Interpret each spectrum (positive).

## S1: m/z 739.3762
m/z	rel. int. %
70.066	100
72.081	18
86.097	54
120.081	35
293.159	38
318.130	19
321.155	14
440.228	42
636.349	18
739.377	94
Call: Best ion formula, uncertain: C34H52N8NaO9+. Another ion of the same compound would help confirm this. Observed at 3.3 min.
Annotated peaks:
739.377 C34H52N8NaO9+ precursor
120.081 C8H10N+
86.097 C5H12N+
72.081 C4H10N+
70.066 C4H8N+

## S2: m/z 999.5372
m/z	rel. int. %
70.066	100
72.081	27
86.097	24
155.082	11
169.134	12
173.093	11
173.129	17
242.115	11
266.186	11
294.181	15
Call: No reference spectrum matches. No formula scored well. By mass alone: 173.129 C8H17N2O2+, 169.134 C9H17N2O+, 155.082 C7H11N2O2+, 86.097 C5H12N+, 72.081 C4H10N+, 70.066 C4H8N+. Possible markers: 86.097 (leucine or isoleucine immonium), 70.066 (proline immonium). Observed at 3.2 min.

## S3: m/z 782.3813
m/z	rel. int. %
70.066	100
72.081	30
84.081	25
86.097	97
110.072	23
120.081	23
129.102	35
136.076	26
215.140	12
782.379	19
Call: Ion C35H53N9NaO10+, likely [M+Na]+ of C35H53N9O10; structure open. Another ion of the same compound would help confirm this. Observed at 3.2 min.
Annotated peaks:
782.379 C35H53N9NaO10+ precursor
136.076 C8H10NO+
120.081 C8H10N+
110.072 C5H8N3+
86.097 C5H12N+
84.081 C5H10N+
72.081 C4H10N+
70.066 C4H8N+

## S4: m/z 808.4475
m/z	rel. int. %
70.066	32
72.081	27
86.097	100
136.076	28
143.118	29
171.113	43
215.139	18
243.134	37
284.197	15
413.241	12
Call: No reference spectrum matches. No formula scored well. By mass alone: 143.118 C7H15N2O+, 136.076 C8H10NO+, 86.097 C5H12N+, 72.081 C4H10N+, 70.066 C4H8N+. Possible markers: 136.076 (tyrosine immonium), 86.097 (leucine or isoleucine immonium), 70.066 (proline immonium). Observed at 3.3 min.

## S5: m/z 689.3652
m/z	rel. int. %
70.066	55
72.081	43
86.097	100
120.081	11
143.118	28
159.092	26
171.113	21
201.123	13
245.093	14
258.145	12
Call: Best ion formula, uncertain: C32H49N8O9+. Observed at 3.2 min.
Annotated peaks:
258.145 C11H20N3O4+
245.093 C13H13N2O3+
201.123 C9H17N2O3+
171.113 C8H15N2O2+
159.092 C10H11N2+
143.118 C7H15N2O+
120.081 C8H10N+
86.097 C5H12N+
72.081 C4H10N+
70.066 C4H8N+

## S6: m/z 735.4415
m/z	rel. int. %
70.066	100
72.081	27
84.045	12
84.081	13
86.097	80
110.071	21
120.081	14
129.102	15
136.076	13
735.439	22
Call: Best ion formula, uncertain: C35H59N8O9+. Another ion of the same compound would help confirm this. Observed at 3.3 min.
Annotated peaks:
735.439 C35H59N8O9+ precursor
136.076 C8H10NO+
120.081 C8H10N+
110.071 C5H8N3+
86.097 C5H12N+
84.081 C5H10N+
84.045 C4H6NO+
72.081 C4H10N+
70.066 C4H8N+

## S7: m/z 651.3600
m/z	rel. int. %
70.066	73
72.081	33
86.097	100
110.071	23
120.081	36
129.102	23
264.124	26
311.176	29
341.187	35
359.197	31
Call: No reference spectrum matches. Formula candidates: C32H51N4O10+, score 0.08. By mass alone: 120.081 C8H10N+, 110.071 C5H8N3+, 86.097 C5H12N+, 72.081 C4H10N+, 70.066 C4H8N+. Possible markers: 120.081 (phenylalanine immonium), 110.071 (histidine immonium), 86.097 (leucine or isoleucine immonium). Observed at 3.4 min.

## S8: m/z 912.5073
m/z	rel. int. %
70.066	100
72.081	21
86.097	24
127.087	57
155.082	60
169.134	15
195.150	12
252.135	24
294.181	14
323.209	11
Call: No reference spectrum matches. No formula scored well. By mass alone: 155.082 C7H11N2O2+, 127.087 C6H11N2O+, 86.097 C5H12N+, 72.081 C4H10N+, 70.066 C4H8N+. Possible markers: 86.097 (leucine or isoleucine immonium), 70.066 (proline immonium). Observed at 3.1 min.

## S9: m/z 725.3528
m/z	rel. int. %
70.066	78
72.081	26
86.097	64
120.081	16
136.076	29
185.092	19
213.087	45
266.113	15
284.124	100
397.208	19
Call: Ion C36H49N6O10+, likely [M+H]+ of C36H48N6O10; structure open. Observed at 3.4 min.
Annotated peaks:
284.124 C12H18N3O5+
266.113 C12H16N3O4+
213.087 C9H13N2O4+
185.092 C8H13N2O3+
136.076 C8H10NO+
120.081 C8H10N+
86.097 C5H12N+
72.081 C4H10N+
70.066 C4H8N+
Chance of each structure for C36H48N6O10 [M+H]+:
CCC(C)C(NC(=O)C(C)NC(=O)C1CCCN1C(=O)C(N)CC(=O)O)C(=O)NC(Cc1ccc(O)cc1)C(=O)NC(Cc1ccccc1)C(=O)O (in silico), p=0.13
not listed, p=0.87

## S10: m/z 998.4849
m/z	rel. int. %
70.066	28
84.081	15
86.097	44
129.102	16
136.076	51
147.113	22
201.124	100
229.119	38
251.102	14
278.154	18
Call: Ion C44H72N9O15S+, likely [M+H]+ of C44H71N9O15S; structure open. Likely class: Polypeptides. Observed at 3.3 min.
Annotated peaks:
251.102 C12H15N2O4+
201.124 C9H17N2O3+
147.113 C6H15N2O2+
136.076 C8H10NO+
86.097 C5H12N+
84.081 C5H10N+
70.066 C4H8N+
Chance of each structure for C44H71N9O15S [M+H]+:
CSCCC(NC(=O)C(CC(C)C)NC(=O)C(Cc1ccc(O)cc1)NC(=O)C(CC(=O)O)NC(=O)C(NC(=O)C(CC(C)C)NC(=O)C(N)CC(=O)O)C(C)O)C(=O)NC(CCCCN)C(=O)O (in silico), p=0.10
not listed, p=0.90

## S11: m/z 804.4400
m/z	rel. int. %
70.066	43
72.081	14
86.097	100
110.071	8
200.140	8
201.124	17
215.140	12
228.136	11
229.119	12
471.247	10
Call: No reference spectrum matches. No formula scored well. By mass alone: 110.071 C5H8N3+, 86.097 C5H12N+, 72.081 C4H10N+, 70.066 C4H8N+. Possible markers: 86.097 (leucine or isoleucine immonium), 70.066 (proline immonium). Observed at 3.2 min.

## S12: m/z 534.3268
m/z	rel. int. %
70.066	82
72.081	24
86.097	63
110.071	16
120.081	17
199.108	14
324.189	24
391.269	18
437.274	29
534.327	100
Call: Ion C25H45N5NaO6+, likely [M+Na]+ of C25H45N5O6; structure open. Another ion of the same compound would help confirm this. Observed at 3.2 min.
Annotated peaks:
534.327 C25H45N5NaO6+ precursor
437.274 C20H38N4NaO5+ (loss of C5H7NO)
391.269 C19H36N4NaO3+
199.108 C9H15N2O3+
120.081 C8H10N+
110.071 C5H8N3+
86.097 C5H12N+
72.081 C4H10N+
70.066 C4H8N+

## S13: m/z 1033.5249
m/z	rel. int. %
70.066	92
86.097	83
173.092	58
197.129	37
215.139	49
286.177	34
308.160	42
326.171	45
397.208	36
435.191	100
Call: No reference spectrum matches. No formula scored well. By mass alone: 173.092 C7H13N2O3+, 86.097 C5H12N+, 70.066 C4H8N+. Possible markers: 86.097 (leucine or isoleucine immonium), 70.066 (proline immonium). Observed at 3.1 min.

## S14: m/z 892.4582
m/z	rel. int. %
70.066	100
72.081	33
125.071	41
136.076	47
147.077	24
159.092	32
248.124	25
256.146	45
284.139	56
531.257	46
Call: Likely CC(C)C(N)C(=O)NC(C(=O)NC(Cc1ccc(O)cc1)C(=O)N1CCCC1C(=O)NC(Cc1c[nH]c2ccccc12)C(=O)NC(C(=O)NC(CCC(N)=O)C(=O)O)C(C)O)C(C)C or a close isomer (C44H61N9O11, [M+H]+). Likely class: Polypeptides. Observed at 3.2 min.
Annotated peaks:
284.139 C16H18N3O2+
256.146 C15H18N3O+
248.124 C9H18N3O5+
159.092 C10H11N2+
147.077 C5H11N2O3+
136.076 C8H10NO+
125.071 C6H9N2O+
72.081 C4H10N+
70.066 C4H8N+
Chance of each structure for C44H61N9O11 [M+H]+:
CC(C)C(N)C(=O)NC(C(=O)NC(Cc1ccc(O)cc1)C(=O)N1CCCC1C(=O)NC(Cc1c[nH]c2ccccc12)C(=O)NC(C(=O)NC(CCC(N)=O)C(=O)O)C(C)O)C(C)C, p=0.77
not listed, p=0.23

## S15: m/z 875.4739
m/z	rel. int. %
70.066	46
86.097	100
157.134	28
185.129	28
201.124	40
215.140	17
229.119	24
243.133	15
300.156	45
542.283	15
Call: Best ion formula, uncertain: C50H63N6O8+. Another ion of the same compound would help confirm this. Observed at 3.2 min.
Annotated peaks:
542.283 C36H36N3O2+
300.156 C13H22N3O5+
243.133 C11H19N2O4+
229.119 C10H17N2O4+
215.140 C10H19N2O3+
201.124 C9H17N2O3+
185.129 C9H17N2O2+
157.134 C8H17N2O+
86.097 C5H12N+
70.066 C4H8N+

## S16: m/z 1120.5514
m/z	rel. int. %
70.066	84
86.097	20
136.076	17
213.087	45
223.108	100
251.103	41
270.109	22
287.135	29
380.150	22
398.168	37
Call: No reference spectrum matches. No formula scored well. By mass alone: 136.076 C8H10NO+, 86.097 C5H12N+, 70.066 C4H8N+. Possible markers: 136.076 (tyrosine immonium), 86.097 (leucine or isoleucine immonium), 70.066 (proline immonium). Observed at 3.4 min.

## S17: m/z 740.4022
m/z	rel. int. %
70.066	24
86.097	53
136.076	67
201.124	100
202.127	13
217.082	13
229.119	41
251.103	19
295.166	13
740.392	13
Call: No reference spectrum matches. No formula scored well. By mass alone: 136.076 C8H10NO+, 86.097 C5H12N+, 70.066 C4H8N+. Possible markers: 136.076 (tyrosine immonium), 86.097 (leucine or isoleucine immonium), 70.066 (proline immonium). Observed at 3.4 min.

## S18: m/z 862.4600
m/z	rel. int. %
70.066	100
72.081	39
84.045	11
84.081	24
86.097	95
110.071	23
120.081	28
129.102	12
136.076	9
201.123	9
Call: Best ion formula, uncertain: C40H62N9O12+. What was isolated is the M+2 isotope of that ion. Observed at 3.4 min.

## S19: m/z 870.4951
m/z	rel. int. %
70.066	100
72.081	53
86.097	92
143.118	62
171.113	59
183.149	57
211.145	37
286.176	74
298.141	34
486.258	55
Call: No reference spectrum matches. No formula scored well. By mass alone: 143.118 C7H15N2O+, 86.097 C5H12N+, 72.081 C4H10N+, 70.066 C4H8N+. Possible markers: 86.097 (leucine or isoleucine immonium), 70.066 (proline immonium). Observed at 3.4 min.

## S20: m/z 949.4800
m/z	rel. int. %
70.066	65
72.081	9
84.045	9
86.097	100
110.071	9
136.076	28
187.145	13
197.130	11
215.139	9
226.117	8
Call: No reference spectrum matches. No formula scored well. By mass alone: 136.076 C8H10NO+, 110.071 C5H8N3+, 86.097 C5H12N+, 84.045 C4H6NO+, 72.081 C4H10N+, 70.066 C4H8N+. Possible markers: 136.076 (tyrosine immonium), 86.097 (leucine or isoleucine immonium), 70.066 (proline immonium). Observed at 3.2 min.

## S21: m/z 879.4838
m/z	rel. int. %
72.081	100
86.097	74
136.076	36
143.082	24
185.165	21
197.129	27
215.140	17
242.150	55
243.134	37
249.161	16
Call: Best ion formula, uncertain: C41H67N8O13+. Observed at 3.4 min.
Annotated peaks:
249.161 C14H21N2O2+
243.134 C11H19N2O4+
242.150 C11H20N3O3+
215.140 C10H19N2O3+
197.129 C10H17N2O2+
185.165 C10H21N2O+
143.082 C6H11N2O2+
136.076 C8H10NO+
86.097 C5H12N+
72.081 C4H10N+

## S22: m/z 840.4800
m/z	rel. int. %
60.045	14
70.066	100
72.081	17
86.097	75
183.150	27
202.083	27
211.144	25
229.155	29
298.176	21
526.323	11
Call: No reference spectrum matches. No formula scored well. By mass alone: 86.097 C5H12N+, 72.081 C4H10N+, 70.066 C4H8N+, 60.045 C2H6NO+. Possible markers: 86.097 (leucine or isoleucine immonium), 70.066 (proline immonium). Observed at 3.4 min.

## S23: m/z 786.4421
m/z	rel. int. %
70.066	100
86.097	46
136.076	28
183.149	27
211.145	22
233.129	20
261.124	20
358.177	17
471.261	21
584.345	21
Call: Ion C39H60N7O10+, likely [M+H]+ of C39H59N7O10; structure open. Observed at 3.2 min.
Annotated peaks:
261.124 C14H17N2O3+
233.129 C13H17N2O2+
211.145 C11H19N2O2+
183.149 C10H19N2O+
136.076 C8H10NO+
86.097 C5H12N+
70.066 C4H8N+

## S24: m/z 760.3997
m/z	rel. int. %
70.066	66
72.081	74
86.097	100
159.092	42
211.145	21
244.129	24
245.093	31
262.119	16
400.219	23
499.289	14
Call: Ion C35H54N9O10+, likely [M+H]+ of C35H53N9O10; structure open. Likely class: Polypeptides. Observed at 3.2 min.
Annotated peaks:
262.119 C13H16N3O3+
245.093 C13H13N2O3+
244.129 C10H18N3O4+
211.145 C11H19N2O2+
159.092 C10H11N2+
86.097 C5H12N+
72.081 C4H10N+
70.066 C4H8N+

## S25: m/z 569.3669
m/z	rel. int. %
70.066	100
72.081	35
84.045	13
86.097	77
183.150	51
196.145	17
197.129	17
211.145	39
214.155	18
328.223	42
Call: Ion C27H49N6O7+, likely [M+H]+ of C27H48N6O7; structure open. Observed at 3.3 min.
Annotated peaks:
328.223 C16H30N3O4+
214.155 C10H20N3O2+
211.145 C11H19N2O2+
197.129 C10H17N2O2+
196.145 C10H18N3O+
183.150 C10H19N2O+
86.097 C5H12N+
84.045 C4H6NO+
72.081 C4H10N+
70.066 C4H8N+

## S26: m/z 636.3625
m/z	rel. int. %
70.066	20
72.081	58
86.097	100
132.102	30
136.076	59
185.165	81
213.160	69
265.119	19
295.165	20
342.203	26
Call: Ion C31H50N5O9+, likely [M+H]+ of C31H49N5O9; structure open. Observed at 3.2 min.
Annotated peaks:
342.203 C16H28N3O5+
295.165 C15H23N2O4+
265.119 C13H17N2O4+
213.160 C11H21N2O2+
185.165 C10H21N2O+
136.076 C8H10NO+
132.102 C6H14NO2+
86.097 C5H12N+
72.081 C4H10N+
70.066 C4H8N+

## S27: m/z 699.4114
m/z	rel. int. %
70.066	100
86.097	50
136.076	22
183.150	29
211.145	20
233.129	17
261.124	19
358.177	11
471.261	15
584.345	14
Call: Ion C36H55N6O8+, likely [M+H]+ of C36H54N6O8; structure open. Likely class: Polypeptides. Observed at 3.4 min.
Annotated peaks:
584.345 C31H46N5O6+
471.261 C25H35N4O5+
358.177 C19H24N3O4+
261.124 C14H17N2O3+
233.129 C13H17N2O2+
211.145 C11H19N2O2+
183.150 C10H19N2O+
136.076 C8H10NO+
86.097 C5H12N+
70.066 C4H8N+

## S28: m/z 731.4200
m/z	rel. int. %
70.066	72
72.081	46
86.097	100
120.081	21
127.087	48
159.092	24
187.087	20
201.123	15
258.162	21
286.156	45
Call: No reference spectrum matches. No formula scored well. By mass alone: 159.092 C10H11N2+, 127.087 C6H11N2O+, 120.081 C8H10N+, 86.097 C5H12N+, 72.081 C4H10N+, 70.066 C4H8N+. Possible markers: 159.092 (tryptophan immonium), 120.081 (phenylalanine immonium), 86.097 (leucine or isoleucine immonium). Observed at 3.4 min.

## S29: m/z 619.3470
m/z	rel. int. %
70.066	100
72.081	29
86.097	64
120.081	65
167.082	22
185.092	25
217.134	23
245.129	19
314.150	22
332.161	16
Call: Ion C30H47N6O8+, likely [M+H]+ of C30H46N6O8; structure open. Observed at 3.2 min.
Annotated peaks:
332.161 C17H22N3O4+
314.150 C17H20N3O3+
245.129 C14H17N2O2+
217.134 C13H17N2O+
185.092 C8H13N2O3+
167.082 C8H11N2O2+
120.081 C8H10N+
86.097 C5H12N+
72.081 C4H10N+
70.066 C4H8N+
Chance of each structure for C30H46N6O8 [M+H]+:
CC(C)CC(NC(=O)C(CO)NC(=O)C1CCCN1C(=O)C(N)Cc1ccccc1)C(=O)NC(C(=O)NCC(=O)O)C(C)C (in silico), p=0.10
CCC(C)C(NC(=O)C(CO)NC(=O)C1CCCN1C(=O)C(N)Cc1ccccc1)C(=O)NC(C(=O)NCC(=O)O)C(C)C (in silico), p=0.03
not listed, p=0.87

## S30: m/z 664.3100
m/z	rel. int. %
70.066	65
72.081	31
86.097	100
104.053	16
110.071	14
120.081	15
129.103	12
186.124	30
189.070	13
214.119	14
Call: Ion C33H42N7O8+, likely [M+H]+ of C33H41N7O8; structure open. Likely class: Polypeptides. A better scan would help confirm this. Observed at 3.2 min.
Annotated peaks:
214.119 C9H16N3O3+
189.070 C15H9+
186.124 C8H16N3O2+
120.081 C8H10N+
110.071 C5H8N3+
86.097 C5H12N+
72.081 C4H10N+
70.066 C4H8N+
Chance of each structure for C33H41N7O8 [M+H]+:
CC(O)C(N)C(=O)NC(Cc1ccc(O)cc1)C(=O)NC(Cc1ccccc1)C(=O)N1CCCC1C(=O)NC(Cc1cnc[nH]1)C(=O)O (in silico), p=0.17
not listed, p=0.83

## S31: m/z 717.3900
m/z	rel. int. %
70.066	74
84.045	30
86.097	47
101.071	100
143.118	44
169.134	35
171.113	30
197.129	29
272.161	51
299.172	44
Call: Ion C34H53N8O9+, likely [M+H]+ of C34H52N8O9; structure open. Observed at 3.3 min.
Annotated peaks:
272.161 C12H22N3O4+
197.129 C10H17N2O2+
171.113 C8H15N2O2+
169.134 C9H17N2O+
143.118 C7H15N2O+
101.071 C4H9N2O+
86.097 C5H12N+
84.045 C4H6NO+
70.066 C4H8N+

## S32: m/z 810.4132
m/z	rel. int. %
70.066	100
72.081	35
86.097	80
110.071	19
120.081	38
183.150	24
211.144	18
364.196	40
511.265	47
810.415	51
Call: Ion C37H57N9NaO10+, likely [M+Na]+ of C37H57N9O10; structure open. Another ion of the same compound would help confirm this. Observed at 3.4 min.
Annotated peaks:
810.415 C37H57N9NaO10+ precursor
211.144 C11H19N2O2+
183.150 C10H19N2O+
120.081 C8H10N+
110.071 C5H8N3+
86.097 C5H12N+
72.081 C4H10N+
70.066 C4H8N+

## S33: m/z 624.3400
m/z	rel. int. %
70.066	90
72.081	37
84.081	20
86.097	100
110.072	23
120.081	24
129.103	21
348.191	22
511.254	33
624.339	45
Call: Best ion formula, uncertain: C31H47N5NaO7+. Observed at 3.3 min.
Annotated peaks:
624.339 C31H47N5NaO7+ precursor
348.191 C16H27N3NaO4+
120.081 C8H10N+
110.072 C5H8N3+
86.097 C5H12N+
84.081 C5H10N+
72.081 C4H10N+
70.066 C4H8N+

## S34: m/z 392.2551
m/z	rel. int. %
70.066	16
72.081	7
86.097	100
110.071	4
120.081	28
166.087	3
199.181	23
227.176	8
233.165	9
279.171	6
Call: Tentatively Leu-Phe-Ile, CCC(C)C(NC(=O)C(Cc1ccccc1)NC(=O)C(N)CC(C)C)C(=O)O or a related isomer (C21H33N3O4, [M+H]+). Observed at 3.3 min.
Annotated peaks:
279.171 C15H23N2O3+
233.165 C14H21N2O+
227.176 C12H23N2O2+
199.181 C11H23N2O+
120.081 C8H10N+
86.097 C5H12N+
72.081 C4H10N+
70.066 C4H8N+
Chance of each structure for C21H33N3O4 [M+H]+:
Ile-Phe-Ile, CCC(C)C(N)C(=O)NC(Cc1ccccc1)C(=O)NC(C(=O)O)C(C)CC, p=0.09
Leu-Phe-Ile, CCC(C)C(NC(=O)C(Cc1ccccc1)NC(=O)C(N)CC(C)C)C(=O)O, p=0.07
Leu-Phe-Leu, CC(C)CC(N)C(=O)NC(Cc1ccccc1)C(=O)NC(CC(C)C)C(=O)O, p=0.05
Ile-Phe-Leu, CCC(C)C(N)C(=O)NC(Cc1ccccc1)C(=O)NC(CC(C)C)C(=O)O, p=0.03
not listed, p=0.76

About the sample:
Organism: Mus musculus
Instrument: Q Exactive
Study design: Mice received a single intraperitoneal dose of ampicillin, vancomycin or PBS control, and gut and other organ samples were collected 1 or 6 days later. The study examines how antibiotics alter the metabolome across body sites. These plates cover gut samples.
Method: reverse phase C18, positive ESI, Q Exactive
Extract: methanol-water (1:1)
Data set: ABX 3D Mouse Plates 1-16
Repository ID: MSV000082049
